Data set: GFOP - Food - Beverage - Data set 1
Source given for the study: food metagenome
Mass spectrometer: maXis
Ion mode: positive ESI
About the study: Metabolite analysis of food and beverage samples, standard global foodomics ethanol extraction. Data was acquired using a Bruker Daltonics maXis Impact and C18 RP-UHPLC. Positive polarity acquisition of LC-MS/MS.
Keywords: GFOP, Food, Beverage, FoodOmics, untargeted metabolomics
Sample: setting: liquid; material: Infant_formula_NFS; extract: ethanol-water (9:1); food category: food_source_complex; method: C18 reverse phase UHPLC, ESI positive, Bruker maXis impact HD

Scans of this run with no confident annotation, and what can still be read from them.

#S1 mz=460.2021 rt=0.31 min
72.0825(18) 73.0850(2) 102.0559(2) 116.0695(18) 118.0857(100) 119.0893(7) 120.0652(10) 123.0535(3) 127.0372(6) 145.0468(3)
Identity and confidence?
By mass alone: 120.0652 C4H10NO3+, 118.0857 C5H12NO2+, 116.0695 C5H10NO2+.

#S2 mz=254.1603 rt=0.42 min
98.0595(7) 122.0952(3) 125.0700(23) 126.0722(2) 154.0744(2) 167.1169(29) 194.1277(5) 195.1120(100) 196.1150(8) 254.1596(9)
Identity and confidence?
Tentatively Verpacamide A, NC(N)=NCCCC1NC(=O)C2CCCN2C1=O or a related isomer (C11H19N5O2, [M+H]+). Likely class: Carboxylic acids and derivatives.
Ranked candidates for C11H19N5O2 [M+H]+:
  Verpacamide A, NC(N)=NCCCC1NC(=O)C2CCCN2C1=O 0.58
  not listed 0.42

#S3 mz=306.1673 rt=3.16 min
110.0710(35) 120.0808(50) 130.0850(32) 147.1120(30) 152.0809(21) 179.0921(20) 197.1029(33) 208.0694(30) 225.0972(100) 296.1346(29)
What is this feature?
By mass alone: 147.1120 C6H15N2O2+, 120.0808 C8H10N+. Often a marker: 120.0808 (phenylalanine immonium); isomers are possible.

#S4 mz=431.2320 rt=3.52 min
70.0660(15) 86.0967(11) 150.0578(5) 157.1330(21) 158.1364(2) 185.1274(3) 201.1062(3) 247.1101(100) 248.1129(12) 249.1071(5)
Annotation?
Tentatively CCC(C)C(NC(=O)C(C)N)C(=O)N1CCCC1C(=O)NC(CCSC)C(=O)O or a related isomer (C19H34N4O5S, [M+H]+). Likely class: Polypeptides.
Ranked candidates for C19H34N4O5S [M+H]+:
  CCC(C)C(NC(=O)C(C)N)C(=O)N1CCCC1C(=O)NC(CCSC)C(=O)O 0.35
  CSCCC(NC(=O)C1CCCN1C(=O)C(CC(C)C)NC(=O)C(C)N)C(=O)O 0.18
  not listed 0.47

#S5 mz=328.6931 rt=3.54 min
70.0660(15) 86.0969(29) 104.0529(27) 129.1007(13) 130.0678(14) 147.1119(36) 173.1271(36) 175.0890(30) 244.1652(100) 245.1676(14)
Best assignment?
By mass alone: 86.0969 C5H12N+, 70.0660 C4H8N+. Often a marker: 86.0969 (leucine or isoleucine immonium); isomers are possible.

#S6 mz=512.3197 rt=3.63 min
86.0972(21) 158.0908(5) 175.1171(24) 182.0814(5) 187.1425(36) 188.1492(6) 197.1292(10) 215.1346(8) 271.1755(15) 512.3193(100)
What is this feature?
C23H42N7O6+; most likely C23H41N7O6 as [M+H]+. No structure assigned. A better scan would help confirm this.

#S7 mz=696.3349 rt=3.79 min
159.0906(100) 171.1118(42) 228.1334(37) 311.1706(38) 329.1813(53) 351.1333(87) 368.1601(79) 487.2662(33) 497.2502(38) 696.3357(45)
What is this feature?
Tentatively CC(NC(=O)C(N)C(C)C)C(=O)NCC(=O)NC(C(=O)NC(Cc1c[nH]c2ccccc12)C(=O)NC(Cc1ccc(O)cc1)C(=O)O)C(C)O or a related isomer (C34H45N7O9, [M+H]+).
Ranked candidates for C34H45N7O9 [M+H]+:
  CC(NC(=O)C(N)C(C)C)C(=O)NCC(=O)NC(C(=O)NC(Cc1c[nH]c2ccccc12)C(=O)NC(Cc1ccc(O)cc1)C(=O)O)C(C)O 0.41
  not listed 0.59

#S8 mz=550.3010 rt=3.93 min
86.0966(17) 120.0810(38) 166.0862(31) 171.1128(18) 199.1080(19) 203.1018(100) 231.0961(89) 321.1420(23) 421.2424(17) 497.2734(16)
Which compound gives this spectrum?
By mass alone: 120.0810 C8H10N+, 86.0966 C5H12N+. Often a marker: 120.0810 (phenylalanine immonium), 86.0966 (leucine or isoleucine immonium); isomers are possible.
